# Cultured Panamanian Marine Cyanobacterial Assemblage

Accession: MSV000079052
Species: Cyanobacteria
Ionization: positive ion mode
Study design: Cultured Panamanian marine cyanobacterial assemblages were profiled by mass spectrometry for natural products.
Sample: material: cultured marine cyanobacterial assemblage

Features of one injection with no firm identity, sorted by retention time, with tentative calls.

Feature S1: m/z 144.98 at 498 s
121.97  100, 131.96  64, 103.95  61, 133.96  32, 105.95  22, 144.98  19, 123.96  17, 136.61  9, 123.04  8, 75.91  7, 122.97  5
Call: Tentative composition C5H2N2NaS+. This spectrum alone may not be enough to confirm it.

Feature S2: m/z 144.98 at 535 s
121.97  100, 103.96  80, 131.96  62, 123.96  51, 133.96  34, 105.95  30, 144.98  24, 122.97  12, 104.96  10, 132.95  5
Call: Tentative composition C5H2N2NaS+. This spectrum alone may not be enough to confirm it.

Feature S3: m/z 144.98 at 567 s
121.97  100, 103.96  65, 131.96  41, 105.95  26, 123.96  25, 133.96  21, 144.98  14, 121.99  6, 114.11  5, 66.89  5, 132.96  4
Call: Tentative composition C5H2N2NaS+. This spectrum alone may not be enough to confirm it.

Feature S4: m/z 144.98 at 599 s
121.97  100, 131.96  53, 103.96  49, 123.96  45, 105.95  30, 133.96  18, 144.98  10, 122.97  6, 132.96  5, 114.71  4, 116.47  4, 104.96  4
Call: Tentative composition C5H2N2NaS+. This spectrum alone may not be enough to confirm it.

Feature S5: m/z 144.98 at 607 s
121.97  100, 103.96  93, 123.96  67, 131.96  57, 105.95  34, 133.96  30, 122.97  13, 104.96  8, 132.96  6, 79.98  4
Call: Tentative composition C5H2N2NaS+. This spectrum alone may not be enough to confirm it.

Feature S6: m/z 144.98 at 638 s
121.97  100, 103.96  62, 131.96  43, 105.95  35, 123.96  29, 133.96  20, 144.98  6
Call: Tentative composition C5H2N2NaS+. This spectrum alone may not be enough to confirm it.

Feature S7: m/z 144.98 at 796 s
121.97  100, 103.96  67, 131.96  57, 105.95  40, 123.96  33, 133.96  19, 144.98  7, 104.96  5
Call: Tentative composition C5H2N2NaS+. This spectrum alone may not be enough to confirm it.

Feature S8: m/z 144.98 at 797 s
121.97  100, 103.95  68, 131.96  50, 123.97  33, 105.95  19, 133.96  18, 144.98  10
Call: Tentative composition C5H2N2NaS+. This spectrum alone may not be enough to confirm it.

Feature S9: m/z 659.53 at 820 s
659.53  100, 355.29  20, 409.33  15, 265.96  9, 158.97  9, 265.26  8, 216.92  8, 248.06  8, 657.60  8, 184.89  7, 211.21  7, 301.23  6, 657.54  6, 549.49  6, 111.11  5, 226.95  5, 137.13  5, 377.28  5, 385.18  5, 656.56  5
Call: Tentative composition C39H72NaO6+. This spectrum alone may not be enough to confirm it.
